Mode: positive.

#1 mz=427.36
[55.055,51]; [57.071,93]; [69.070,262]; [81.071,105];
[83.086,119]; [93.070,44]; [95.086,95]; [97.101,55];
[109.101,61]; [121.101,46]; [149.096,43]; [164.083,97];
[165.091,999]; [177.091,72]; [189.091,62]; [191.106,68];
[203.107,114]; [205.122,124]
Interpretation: Low-mass fragments fit 95.086 C7H11+, 83.086 C6H11+, 69.070 C5H9+. Formula: undetermined. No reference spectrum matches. It comes off at 9.2 min.

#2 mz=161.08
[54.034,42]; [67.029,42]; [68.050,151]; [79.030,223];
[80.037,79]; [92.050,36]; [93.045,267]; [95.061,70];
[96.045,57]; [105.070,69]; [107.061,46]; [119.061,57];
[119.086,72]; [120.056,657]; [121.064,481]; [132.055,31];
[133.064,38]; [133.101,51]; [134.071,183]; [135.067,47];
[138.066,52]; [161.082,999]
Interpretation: Low-mass fragments fit 93.045 C5H5N2+, 79.030 C4H3N2+, 68.050 C4H6N+. Formula: undetermined. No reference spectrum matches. It comes off at 9.2 min.

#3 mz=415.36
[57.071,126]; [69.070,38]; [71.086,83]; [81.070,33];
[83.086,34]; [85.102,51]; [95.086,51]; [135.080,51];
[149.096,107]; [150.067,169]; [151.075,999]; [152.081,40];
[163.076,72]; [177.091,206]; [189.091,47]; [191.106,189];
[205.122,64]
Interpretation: Low-mass fragments fit 149.096 C10H13O+, 85.102 C6H13+, 71.086 C5H11+. Formula: undetermined. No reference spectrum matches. It comes off at 9.3 min.

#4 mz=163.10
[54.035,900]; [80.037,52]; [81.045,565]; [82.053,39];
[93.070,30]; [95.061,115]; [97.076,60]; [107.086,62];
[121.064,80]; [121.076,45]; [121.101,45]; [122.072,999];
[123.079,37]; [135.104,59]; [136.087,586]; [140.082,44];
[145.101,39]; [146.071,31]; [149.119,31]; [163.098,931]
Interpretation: Low-mass fragments fit 122.072 C6H8N3+, 95.061 C5H7N2+, 81.045 C4H5N2+. Formula: undetermined. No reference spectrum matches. It comes off at 9.2 min.

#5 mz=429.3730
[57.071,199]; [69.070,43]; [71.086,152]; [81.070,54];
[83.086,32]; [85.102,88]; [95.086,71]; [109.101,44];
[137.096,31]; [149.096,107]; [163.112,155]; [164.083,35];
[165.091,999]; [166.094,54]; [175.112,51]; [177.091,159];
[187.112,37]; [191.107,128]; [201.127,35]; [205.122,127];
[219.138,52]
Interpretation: Low-mass fragments fit 163.112 C11H15O+, 149.096 C10H13O+, 71.086 C5H11+. Formula: undetermined. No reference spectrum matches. It comes off at 9.2 min.

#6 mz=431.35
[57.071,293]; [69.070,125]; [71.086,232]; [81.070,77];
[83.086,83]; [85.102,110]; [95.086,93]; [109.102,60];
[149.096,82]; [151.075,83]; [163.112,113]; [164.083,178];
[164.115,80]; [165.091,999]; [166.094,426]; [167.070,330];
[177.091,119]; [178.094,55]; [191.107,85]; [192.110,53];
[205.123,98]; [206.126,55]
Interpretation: Low-mass fragments fit 163.112 C11H15O+, 71.086 C5H11+, 69.070 C5H9+. Formula: undetermined. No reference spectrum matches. It comes off at 9.2 min.

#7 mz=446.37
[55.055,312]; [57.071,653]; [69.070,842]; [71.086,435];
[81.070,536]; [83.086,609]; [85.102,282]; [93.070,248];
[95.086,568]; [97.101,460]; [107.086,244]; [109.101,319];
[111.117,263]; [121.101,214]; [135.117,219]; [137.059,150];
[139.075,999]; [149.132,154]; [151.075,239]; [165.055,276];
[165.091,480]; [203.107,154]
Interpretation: Low-mass fragments fit 95.086 C7H11+, 83.086 C6H11+, 69.070 C5H9+. Formula: undetermined. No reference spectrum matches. It comes off at 9.2 min.

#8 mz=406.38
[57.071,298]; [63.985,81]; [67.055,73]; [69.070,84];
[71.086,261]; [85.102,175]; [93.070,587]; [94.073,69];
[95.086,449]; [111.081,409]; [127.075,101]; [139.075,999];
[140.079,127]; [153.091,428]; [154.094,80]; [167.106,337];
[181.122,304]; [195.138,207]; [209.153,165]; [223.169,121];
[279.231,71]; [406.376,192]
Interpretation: Low-mass fragments fit 111.081 C7H11O+, 95.086 C7H11+, 93.070 C7H9+. Formula: undetermined. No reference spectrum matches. It comes off at 9.2 min.

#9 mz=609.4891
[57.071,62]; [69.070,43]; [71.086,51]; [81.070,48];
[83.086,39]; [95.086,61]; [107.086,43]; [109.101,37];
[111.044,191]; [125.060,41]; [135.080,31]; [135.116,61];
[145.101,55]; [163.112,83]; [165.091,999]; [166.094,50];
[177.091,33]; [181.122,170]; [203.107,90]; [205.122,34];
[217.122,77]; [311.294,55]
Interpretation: Low-mass fragments fit 163.112 C11H15O+, 111.044 C6H7O2+, 95.086 C7H11+. Formula: undetermined. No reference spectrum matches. It comes off at 9.2 min.

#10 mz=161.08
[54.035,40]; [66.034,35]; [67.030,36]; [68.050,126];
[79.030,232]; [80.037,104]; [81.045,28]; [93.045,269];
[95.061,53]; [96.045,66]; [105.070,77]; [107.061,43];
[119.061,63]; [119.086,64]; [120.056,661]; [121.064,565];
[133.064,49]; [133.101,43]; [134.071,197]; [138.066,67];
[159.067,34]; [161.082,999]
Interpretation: Low-mass fragments fit 93.045 C5H5N2+, 79.030 C4H3N2+, 68.050 C4H6N+. Formula: undetermined. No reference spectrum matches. It comes off at 9.3 min.

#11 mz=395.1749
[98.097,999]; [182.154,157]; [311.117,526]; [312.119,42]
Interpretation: Low-mass fragments fit 98.097 C6H12N+. Formula: undetermined. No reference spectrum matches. It comes off at 9.2 min.

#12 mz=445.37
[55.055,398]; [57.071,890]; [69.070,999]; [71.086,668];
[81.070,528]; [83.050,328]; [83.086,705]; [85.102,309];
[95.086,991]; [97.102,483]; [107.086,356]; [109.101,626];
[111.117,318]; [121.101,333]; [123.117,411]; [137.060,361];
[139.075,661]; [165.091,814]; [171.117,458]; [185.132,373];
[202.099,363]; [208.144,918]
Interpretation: Low-mass fragments fit 95.086 C7H11+, 83.086 C6H11+, 69.070 C5H9+. Formula: undetermined. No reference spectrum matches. It comes off at 9.3 min.

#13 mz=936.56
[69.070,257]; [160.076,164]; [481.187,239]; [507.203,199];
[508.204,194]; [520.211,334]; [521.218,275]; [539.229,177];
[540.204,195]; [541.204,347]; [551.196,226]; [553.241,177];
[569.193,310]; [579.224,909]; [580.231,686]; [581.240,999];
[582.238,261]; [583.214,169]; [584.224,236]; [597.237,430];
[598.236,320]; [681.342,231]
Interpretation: Tentative composition C55H75N4O9+. The selected precursor is its M+1 isotope peak. Estimated probability 0.53. It comes off at 9.3 min.

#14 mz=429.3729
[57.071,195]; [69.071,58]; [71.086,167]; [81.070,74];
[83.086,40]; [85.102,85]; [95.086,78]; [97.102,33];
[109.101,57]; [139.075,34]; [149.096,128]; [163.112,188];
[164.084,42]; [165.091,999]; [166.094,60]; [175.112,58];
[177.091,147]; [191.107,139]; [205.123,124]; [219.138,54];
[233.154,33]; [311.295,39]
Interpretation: Low-mass fragments fit 163.112 C11H15O+, 149.096 C10H13O+, 71.086 C5H11+. Formula: undetermined. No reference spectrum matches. It comes off at 9.3 min.

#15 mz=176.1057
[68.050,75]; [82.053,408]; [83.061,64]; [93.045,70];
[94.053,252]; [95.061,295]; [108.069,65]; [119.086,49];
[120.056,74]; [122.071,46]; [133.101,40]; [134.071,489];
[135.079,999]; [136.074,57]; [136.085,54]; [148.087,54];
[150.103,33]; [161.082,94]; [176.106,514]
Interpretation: Low-mass fragments fit 161.082 C8H9N4+, 134.071 C7H8N3+, 68.050 C4H6N+. Formula: undetermined. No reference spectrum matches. It comes off at 9.2 min.

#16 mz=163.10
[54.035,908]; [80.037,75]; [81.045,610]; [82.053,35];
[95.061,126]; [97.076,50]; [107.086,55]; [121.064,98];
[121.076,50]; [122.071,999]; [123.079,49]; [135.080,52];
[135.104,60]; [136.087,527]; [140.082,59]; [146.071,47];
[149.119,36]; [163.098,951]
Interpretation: Low-mass fragments fit 122.071 C6H8N3+, 95.061 C5H7N2+, 81.045 C4H5N2+. Formula: undetermined. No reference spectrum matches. It comes off at 9.3 min.

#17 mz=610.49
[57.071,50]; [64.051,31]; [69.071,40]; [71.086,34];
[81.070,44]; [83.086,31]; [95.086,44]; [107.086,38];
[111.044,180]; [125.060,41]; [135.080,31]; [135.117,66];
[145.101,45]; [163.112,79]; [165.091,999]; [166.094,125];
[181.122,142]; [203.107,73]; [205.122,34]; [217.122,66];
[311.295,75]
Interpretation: Low-mass fragments fit 163.112 C11H15O+, 111.044 C6H7O2+. Formula: undetermined. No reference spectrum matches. It comes off at 9.3 min.

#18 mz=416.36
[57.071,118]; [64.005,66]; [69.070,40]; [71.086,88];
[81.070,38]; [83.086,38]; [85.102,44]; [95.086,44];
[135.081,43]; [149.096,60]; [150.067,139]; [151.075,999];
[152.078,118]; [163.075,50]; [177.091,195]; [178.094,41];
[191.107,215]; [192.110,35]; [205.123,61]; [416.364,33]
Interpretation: Low-mass fragments fit 149.096 C10H13O+, 71.086 C5H11+. Formula: undetermined. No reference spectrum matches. It comes off at 9.3 min.

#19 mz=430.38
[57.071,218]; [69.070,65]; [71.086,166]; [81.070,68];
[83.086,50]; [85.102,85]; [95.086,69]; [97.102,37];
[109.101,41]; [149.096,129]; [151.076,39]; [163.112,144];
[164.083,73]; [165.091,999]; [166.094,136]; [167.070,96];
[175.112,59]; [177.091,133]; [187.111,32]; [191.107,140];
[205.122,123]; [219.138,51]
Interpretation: Low-mass fragments fit 163.112 C11H15O+, 149.096 C10H13O+, 71.086 C5H11+. Formula: undetermined. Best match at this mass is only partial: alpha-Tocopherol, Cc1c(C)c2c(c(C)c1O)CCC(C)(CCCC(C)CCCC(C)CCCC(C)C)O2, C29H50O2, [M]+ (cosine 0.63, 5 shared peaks). It comes off at 9.2 min.

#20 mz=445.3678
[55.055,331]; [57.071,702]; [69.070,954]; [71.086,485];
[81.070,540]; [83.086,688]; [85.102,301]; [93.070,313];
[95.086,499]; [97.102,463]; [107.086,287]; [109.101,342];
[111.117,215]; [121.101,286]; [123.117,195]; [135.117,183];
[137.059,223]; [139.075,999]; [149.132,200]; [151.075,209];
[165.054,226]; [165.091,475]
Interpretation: Low-mass fragments fit 83.086 C6H11+, 81.070 C6H9+, 69.070 C5H9+. Formula: undetermined. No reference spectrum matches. It comes off at 9.2 min.

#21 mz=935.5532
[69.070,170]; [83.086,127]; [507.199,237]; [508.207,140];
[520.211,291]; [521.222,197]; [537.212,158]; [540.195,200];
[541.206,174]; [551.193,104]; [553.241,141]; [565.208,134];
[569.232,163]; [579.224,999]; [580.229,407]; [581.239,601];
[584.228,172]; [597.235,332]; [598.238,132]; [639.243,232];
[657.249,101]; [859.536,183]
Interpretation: Low-mass fragments fit 83.086 C6H11+, 69.070 C5H9+. Formula: undetermined. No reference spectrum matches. It comes off at 9.2 min.

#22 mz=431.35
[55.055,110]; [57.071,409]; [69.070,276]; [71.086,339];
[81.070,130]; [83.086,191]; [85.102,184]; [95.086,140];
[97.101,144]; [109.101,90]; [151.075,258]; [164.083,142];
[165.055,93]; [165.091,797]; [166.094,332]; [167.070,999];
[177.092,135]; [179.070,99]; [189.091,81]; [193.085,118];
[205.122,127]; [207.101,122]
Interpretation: Low-mass fragments fit 83.086 C6H11+, 71.086 C5H11+, 69.070 C5H9+. Formula: undetermined. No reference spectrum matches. It comes off at 9.3 min.

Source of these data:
Sample origin: Euphorbiaceae
Acquired on: Q-Exactive Plus
Preparation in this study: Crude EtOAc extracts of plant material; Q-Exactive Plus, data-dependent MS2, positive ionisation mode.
Material: plant crude extract
Setting: New Caledonia
Extract: ethyl acetate
Method: Q-Exactive Plus, ddMS2, positive mode
Data set: New Caledonian Euphorbiaceae part1
